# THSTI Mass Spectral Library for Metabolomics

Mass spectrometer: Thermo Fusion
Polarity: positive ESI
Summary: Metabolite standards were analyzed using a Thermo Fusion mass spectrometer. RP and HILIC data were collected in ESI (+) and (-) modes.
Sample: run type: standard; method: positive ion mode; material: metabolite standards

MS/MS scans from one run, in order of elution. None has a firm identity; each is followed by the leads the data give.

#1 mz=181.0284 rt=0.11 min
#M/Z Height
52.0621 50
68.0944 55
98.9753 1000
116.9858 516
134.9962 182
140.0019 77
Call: Likely inorganic or metal-containing ion. Estimated probability 0.80.

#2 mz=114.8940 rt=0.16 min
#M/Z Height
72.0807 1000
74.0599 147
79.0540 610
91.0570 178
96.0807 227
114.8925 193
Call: Unknown.

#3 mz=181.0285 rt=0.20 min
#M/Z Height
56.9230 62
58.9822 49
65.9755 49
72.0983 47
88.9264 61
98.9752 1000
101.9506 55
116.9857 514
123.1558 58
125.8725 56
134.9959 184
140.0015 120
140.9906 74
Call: Likely calcium adduct ion: CaC6H9N2O2+. Estimated probability 0.89.

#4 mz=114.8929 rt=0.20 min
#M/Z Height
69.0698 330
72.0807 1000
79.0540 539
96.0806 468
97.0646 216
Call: Unassigned.

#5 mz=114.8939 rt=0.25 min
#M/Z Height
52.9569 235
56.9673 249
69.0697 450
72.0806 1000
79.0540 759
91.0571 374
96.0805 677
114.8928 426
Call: No annotation.

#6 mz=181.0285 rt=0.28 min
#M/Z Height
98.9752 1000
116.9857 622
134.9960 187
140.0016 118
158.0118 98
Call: Likely calcium adduct ion: CaC6H9N2O2+. Estimated probability 0.89.

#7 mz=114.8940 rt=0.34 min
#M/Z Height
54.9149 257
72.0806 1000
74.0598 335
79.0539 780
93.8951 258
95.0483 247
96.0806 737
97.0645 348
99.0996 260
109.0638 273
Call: Unknown.

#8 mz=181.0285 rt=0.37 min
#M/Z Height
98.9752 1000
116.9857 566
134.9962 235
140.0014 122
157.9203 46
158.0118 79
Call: Likely calcium adduct ion: CaC6H9N2O2+. Estimated probability 0.89.

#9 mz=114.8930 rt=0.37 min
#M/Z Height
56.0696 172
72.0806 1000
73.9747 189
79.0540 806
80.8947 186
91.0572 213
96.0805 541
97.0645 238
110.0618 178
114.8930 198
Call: No annotation.

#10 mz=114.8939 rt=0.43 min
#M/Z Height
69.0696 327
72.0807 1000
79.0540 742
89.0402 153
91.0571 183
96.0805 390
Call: Not annotated.

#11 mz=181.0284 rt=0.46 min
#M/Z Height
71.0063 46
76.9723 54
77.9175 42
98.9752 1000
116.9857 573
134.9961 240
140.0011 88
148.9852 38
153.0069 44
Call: Likely inorganic or metal-containing ion. Estimated probability 0.80.

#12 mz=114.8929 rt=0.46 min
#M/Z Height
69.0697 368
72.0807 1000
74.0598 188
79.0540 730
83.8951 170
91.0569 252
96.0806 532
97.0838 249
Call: No confident match or formula.

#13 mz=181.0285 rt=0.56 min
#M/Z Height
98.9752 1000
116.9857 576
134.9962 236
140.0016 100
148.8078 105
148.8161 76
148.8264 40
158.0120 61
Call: Likely inorganic or metal-containing ion. Estimated probability 0.80.

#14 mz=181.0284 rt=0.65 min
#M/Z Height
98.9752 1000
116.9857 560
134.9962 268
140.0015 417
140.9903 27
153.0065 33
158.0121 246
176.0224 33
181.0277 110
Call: Likely calcium adduct ion: CaC6H9N2O2+. Estimated probability 0.89.

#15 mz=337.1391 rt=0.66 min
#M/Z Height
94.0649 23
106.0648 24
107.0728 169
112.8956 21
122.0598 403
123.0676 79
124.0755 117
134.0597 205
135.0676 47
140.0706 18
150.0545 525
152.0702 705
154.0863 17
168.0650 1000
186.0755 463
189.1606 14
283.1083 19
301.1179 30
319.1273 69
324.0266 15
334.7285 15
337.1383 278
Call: Neutral losses: C8H13NO5 to 134.0597. Fragment formulas: 168.0650 C8H10NO3+, 152.0702 C8H10NO2+. Ion formula probably C16H21N2O6+. Estimated probability 0.61.
Candidates for C16H20N2O6 [M+H]+, with the chance of each: 0.10 Cc1ncc(COc2c(CO)ncc(CO)c2CO)c(CO)c1O (in silico); 0.05 Cc1ncc(CO)c(COc2c(CO)ncc(CO)c2CO)c1O (in silico); 0.85 something else

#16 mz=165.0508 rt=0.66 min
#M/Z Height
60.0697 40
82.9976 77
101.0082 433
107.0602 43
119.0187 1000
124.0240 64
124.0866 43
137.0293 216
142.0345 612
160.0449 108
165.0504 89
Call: Likely magnesium adduct ion: MgC6H9N2O2+. Estimated probability 0.76.

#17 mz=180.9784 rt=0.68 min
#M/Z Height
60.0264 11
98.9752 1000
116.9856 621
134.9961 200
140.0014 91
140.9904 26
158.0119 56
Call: Likely inorganic or metal-containing ion. Estimated probability 0.80.

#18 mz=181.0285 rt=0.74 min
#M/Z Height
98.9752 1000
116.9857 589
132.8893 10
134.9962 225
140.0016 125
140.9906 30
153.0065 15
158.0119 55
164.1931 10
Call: Likely calcium adduct ion: CaC6H9N2O2+. Estimated probability 0.89.

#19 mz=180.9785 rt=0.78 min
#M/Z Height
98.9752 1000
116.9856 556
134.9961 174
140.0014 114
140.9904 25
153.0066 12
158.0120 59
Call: Likely inorganic or metal-containing ion. Estimated probability 0.80.

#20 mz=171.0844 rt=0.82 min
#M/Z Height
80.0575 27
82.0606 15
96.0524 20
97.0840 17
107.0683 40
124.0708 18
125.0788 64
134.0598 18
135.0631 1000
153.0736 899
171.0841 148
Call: Neutral losses: H2O to 153.0736, 2 H2O to 135.0631. Ion formula probably C8H12NO3+. What was isolated is the M+1 isotope of that ion.

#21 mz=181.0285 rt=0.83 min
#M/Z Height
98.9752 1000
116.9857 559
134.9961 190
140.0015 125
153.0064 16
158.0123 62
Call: Likely calcium adduct ion: CaC6H9N2O2+. Estimated probability 0.89.

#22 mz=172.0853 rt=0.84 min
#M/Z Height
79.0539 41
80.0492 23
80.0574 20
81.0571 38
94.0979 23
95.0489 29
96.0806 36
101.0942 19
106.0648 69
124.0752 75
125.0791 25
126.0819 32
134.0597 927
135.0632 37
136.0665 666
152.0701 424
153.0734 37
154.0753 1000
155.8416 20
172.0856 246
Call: Neutral losses: H2O to 154.0753. By mass alone: 124.0752 C7H10NO+, 106.0648 C7H8N+.
